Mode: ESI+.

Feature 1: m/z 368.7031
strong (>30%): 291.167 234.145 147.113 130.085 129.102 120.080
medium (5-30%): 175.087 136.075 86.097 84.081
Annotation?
Fragments with one fitting formula: 120.080 C8H10N+, 86.097 C5H12N+, 84.081 C5H10N+. RT 166 s.

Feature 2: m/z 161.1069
strong (>30%): 144.080 [C10H10N+ loss of NH3] 143.072 [C10H9N+•]
medium (5-30%): 155.060 145.083 127.054 117.068 115.054 [C9H7+ loss of CH6N2] 91.054 [C7H7+ loss of C3H6N2]
weak (<5%): 128.051 116.058
Which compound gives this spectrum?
[M+H]+ of C10H12N2, probably Tryptamine, NCCc1c[nH]c2ccccc12. Likely class: Indoles and derivatives. (p = 0.83). RT 89 s.
Candidates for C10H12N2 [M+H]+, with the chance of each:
- Tryptamine, NCCc1c[nH]c2ccccc12 (83%)
- other (17%)

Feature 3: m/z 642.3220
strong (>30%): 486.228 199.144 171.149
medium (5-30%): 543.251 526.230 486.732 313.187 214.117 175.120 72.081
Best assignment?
Fragments with one fitting formula: 72.081 C4H10N+. RT 158 s.

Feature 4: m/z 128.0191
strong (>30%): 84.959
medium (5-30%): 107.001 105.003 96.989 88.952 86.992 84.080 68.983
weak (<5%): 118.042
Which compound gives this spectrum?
Reads as inorganic or metal-containing ion. (p = 0.80). RT 12 s.

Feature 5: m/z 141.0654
strong (>30%): 95.060 [C5H7N2+ loss of CH2O2] 81.044 [C4H5N2+ loss of C2H4O2]
medium (5-30%): 123.055 [C6H7N2O+ loss of H2O] 113.028 104.059 102.056 96.064 84.961 84.081 82.050
Annotation?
Tentative composition C6H9N2O2+. Another ion of the same compound would help confirm this. (p = 0.89). RT 16 s.

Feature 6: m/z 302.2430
strong (>30%): 243.170 [C12H23N2O3+ loss of C3H9N]
medium (5-30%): 244.173 214.004 199.143 [C10H19N2O2+] 197.166 186.087 185.092 184.097 114.056 84.081 [C5H10N+]
What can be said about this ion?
Tentative composition C15H32N3O3+. This scan alone may not settle the call. (p = 0.76). RT 15 s.

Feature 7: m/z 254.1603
strong (>30%): 195.112 [C10H15N2O2+ loss of CH5N3] 167.117 [C9H15N2O+ loss of C2H5N3O]
medium (5-30%): 254.161 [C11H20N5O2+ (precursor)] 196.114 136.076 [C8H10NO+] 125.071 [C6H9N2O+] 98.060 [C5H8NO+]
weak (<5%): 194.130 137.045 [C5H5N4O+] 120.082
Best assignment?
[M+H]+ of C11H19N5O2; a weak lead is Verpacamide A, NC(N)=NCCCC1NC(=O)C2CCCN2C1=O or something close to it. Likely class: Carboxylic acids and derivatives. (p = 0.67). RT 29 s.
Candidates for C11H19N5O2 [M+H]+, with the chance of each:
- Verpacamide A, NC(N)=NCCCC1NC(=O)C2CCCN2C1=O (67%)
- other (33%)

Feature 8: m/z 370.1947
strong (>30%): 362.201 291.166 234.143 147.113 [C6H15N2O2+] 136.075 [C8H10NO+] 129.102 [C6H13N2O+] 120.081 [C8H10N+] 86.096 [C5H12N+]
medium (5-30%): 271.142 [C16H19N2O2+ loss of CH9NO4] 130.066 [C9H8N+]
Annotation?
Tentative composition C17H28N3O6+. Another ion of the same compound would help confirm this. (p = 0.60). RT 166 s.

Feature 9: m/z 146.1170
strong (>30%): 146.117 [C7H16NO2+ (precursor)] 87.044 [C4H7O2+ loss of C3H9N]
medium (5-30%): 86.097 [C5H12N+ loss of C2H4O2] 84.961 84.081 [C5H10N+ loss of C2H6O2]
weak (<5%): 113.027 112.021 88.047 60.083 58.069
What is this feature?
[M]+ of C7H16NO2; best candidate, uncertain: Acetylcholine, CC(=O)OCC[N+](C)(C)C. (p = 0.56). RT 14 s.
Candidates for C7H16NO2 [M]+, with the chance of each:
- Acetylcholine, CC(=O)OCC[N+](C)(C)C (56%)
- Deoxycarnitine, C[N+](C)(C)CCCC(=O)O (9%)
- other (35%)

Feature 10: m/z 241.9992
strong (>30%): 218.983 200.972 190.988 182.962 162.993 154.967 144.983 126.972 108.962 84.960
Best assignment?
Reads as inorganic or metal-containing ion. (p = 0.80). RT 13 s.

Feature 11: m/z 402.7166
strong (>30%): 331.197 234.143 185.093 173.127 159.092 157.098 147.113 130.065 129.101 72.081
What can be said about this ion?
Fragments with one fitting formula: 130.065 C9H8N+, 72.081 C4H10N+. RT 164 s.

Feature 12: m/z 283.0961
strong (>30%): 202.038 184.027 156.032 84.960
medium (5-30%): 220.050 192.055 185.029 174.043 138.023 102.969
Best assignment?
Likely calcium adduct ion: CaC11H19N2O4+. (p = 0.78). RT 37 s.

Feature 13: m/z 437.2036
strong (>30%): 223.071 [C10H11N2O4+] 195.076 [C9H11N2O3+]
medium (5-30%): 224.073 196.077 129.102 [C6H13N2O+] 116.069 107.049 [C7H7O+] 70.066
weak (<5%): 232.145 175.117
What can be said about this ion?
Tentative composition C20H29N4O7+. (p = 0.58). RT 162 s.

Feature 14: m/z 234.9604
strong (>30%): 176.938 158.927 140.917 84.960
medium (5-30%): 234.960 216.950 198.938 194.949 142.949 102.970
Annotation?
Reads as inorganic or metal-containing ion. (p = 0.80). RT 13 s.

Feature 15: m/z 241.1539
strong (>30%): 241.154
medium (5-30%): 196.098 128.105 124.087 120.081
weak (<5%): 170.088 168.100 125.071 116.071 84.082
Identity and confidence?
Ion formula C12H21N2O3+; adduct and structure open. This scan alone may not settle the call. RT 25 s.

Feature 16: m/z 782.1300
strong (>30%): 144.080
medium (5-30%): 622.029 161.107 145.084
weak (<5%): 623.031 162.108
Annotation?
Fragments with one fitting formula: 161.107 C10H13N2+, 144.080 C10H10N+. RT 88 s.

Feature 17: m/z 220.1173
strong (>30%): 105.069 [C8H9+]
medium (5-30%): 184.097 [C9H14NO3+ loss of 2 H2O] 124.075 [C7H10NO+ loss of C2H8O4] 122.097 [C8H12N+ loss of CH6O5] 120.080 [C8H10N+] 106.074 103.053 [C8H7+] 98.024 [C4H4NO2+] 95.049 [C6H7O+] 90.055 [C3H8NO2+]
What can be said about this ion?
[M+H]+ of C9H17NO5, probably pantothenic acid, CC(C)(CO)C(O)C(=O)NCCC(=O)O. Likely class: Organooxygen compounds. (p = 0.78). RT 46 s.
Candidates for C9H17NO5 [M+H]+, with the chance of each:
- pantothenic acid, CC(C)(CO)C(O)C(=O)NCCC(=O)O (78%)
- other (22%)

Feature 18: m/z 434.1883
strong (>30%): 434.188 [C17H32N5O4S2+ (precursor)] 201.069 169.097 [C8H13N2O2+]
medium (5-30%): 416.178 [C17H30N5O3S2+ loss of H2O] 392.178 [C15H30N5O3S2+ loss of C2H2O] 323.156 [C12H27N4O2S2+] 306.129 [C12H24N3O2S2+] 272.144 127.086 [C6H11N2O+] 86.060 [C4H8NO+]
What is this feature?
Likely formula C17H31N5O4S2 ([M+H]+, ion C17H32N5O4S2+). This scan alone may not settle the call. (p = 0.81). RT 28 s.

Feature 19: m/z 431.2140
strong (>30%): 323.158 [C16H23N2O5+] 201.069 [C16H9+] 169.097 [C8H13N2O2+] 127.086 [C6H11N2O+]
medium (5-30%): 416.179 392.178 374.168 [C16H26N2O8+•] 272.144 [C8H22N3O7+] 240.169 [C12H22N3O2+] 159.058
Best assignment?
Likely formula C18H30N4O8 ([M+H]+, ion C18H31N4O8+). This scan alone may not settle the call. (p = 0.81). RT 29 s.
Candidates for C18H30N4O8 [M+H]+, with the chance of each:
- CC(C)C(NC(=O)C1CC(O)CN1C(=O)C1CC(O)CN1C(=O)C(N)CO)C(=O)O (in silico) (13%)
- other (87%)

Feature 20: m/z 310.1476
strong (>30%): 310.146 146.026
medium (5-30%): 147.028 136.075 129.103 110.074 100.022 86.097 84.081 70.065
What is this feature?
Fragments with one fitting formula: 129.103 C6H13N2O+, 86.097 C5H12N+, 84.081 C5H10N+, 70.065 C4H8N+. Tentative formulas, best first: C16H24NO3S+, score 0.21. RT 157 s.

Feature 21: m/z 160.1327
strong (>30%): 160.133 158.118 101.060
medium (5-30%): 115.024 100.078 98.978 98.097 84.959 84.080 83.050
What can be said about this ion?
Ion formula C8H18NO2+; adduct and structure open. This scan alone may not settle the call. RT 16 s.

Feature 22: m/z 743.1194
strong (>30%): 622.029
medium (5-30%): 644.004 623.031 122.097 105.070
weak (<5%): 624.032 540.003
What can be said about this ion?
Fragments with one fitting formula: 122.097 C8H12N+, 105.070 C8H9+. RT 49 s.

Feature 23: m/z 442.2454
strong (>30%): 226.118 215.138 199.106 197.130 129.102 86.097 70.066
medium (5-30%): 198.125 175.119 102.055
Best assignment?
Fragments with one fitting formula: 102.055 C4H8NO2+, 70.066 C4H8N+. RT 161 s.

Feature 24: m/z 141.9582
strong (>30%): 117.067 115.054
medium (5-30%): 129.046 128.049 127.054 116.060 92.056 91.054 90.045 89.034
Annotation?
No annotation. RT 87 s.

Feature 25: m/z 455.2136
strong (>30%): 223.071 [C10H11N2O4+] 195.076 [C9H11N2O3+]
medium (5-30%): 322.142 294.142 224.074 196.079 116.070 [C5H10NO2+]
weak (<5%): 232.143 [C13H18N3O+] 215.144 179.083
Which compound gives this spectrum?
Tentative composition C20H31N4O8+. The call may need more than this one scan. (p = 0.70). RT 149 s.

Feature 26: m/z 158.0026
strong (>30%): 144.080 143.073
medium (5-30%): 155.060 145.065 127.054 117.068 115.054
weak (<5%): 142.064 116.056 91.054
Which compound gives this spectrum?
No annotation. RT 93 s.

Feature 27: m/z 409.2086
strong (>30%): 200.138 [C9H18N3O2+] 183.112 [C9H15N2O2+] 155.117 [C8H15N2O+] 86.097 [C5H12N+]
medium (5-30%): 182.080 [C9H12NO3+] 165.053 156.121 141.102 [C7H13N2O+] 138.091 [C8H12NO+] 136.076 [C8H10NO+]
Which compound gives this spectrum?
[M+H]+ of C19H28N4O6; a weak lead is Asn-Leu-Tyr, CC(C)CC(NC(=O)C(N)CC(N)=O)C(=O)NC(Cc1ccc(O)cc1)C(=O)O or something close to it. Likely class: Polypeptides. (p = 0.52). RT 161 s.
Candidates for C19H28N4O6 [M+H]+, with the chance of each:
- Asn-Leu-Tyr, CC(C)CC(NC(=O)C(N)CC(N)=O)C(=O)NC(Cc1ccc(O)cc1)C(=O)O (42%)
- Asn-Ile-Tyr, CCC(C)C(NC(=O)C(N)CC(N)=O)C(=O)NC(Cc1ccc(O)cc1)C(=O)O (10%)
- other (48%)

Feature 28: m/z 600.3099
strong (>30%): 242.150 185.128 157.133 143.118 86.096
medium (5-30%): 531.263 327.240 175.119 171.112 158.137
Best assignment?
Fragments with one fitting formula: 143.118 C7H15N2O+, 86.096 C5H12N+. RT 163 s.

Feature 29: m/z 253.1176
strong (>30%): 148.112 [C10H14N+] 120.080 [C8H10N+]
medium (5-30%): 175.121 [C11H15N2+ loss of CH2O4] 173.106 [C11H13N2+ loss of CH4O4] 166.087 [C9H12NO2+ loss of C3H5NO2] 146.096 [C10H12N+] 133.089 132.080 [C9H10N+] 94.063 84.082
Best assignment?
Tentative composition C12H17N2O4+. (p = 0.59). RT 60 s.

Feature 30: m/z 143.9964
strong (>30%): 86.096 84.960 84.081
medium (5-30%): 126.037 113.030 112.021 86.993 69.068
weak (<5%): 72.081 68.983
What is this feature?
Not annotated. RT 13 s.

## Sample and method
Organism or sample type: Acinonyx jubatus
Instrument: maXis
Study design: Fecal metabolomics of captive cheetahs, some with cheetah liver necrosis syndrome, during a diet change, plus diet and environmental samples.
Material: feces
Health: healthy
Project: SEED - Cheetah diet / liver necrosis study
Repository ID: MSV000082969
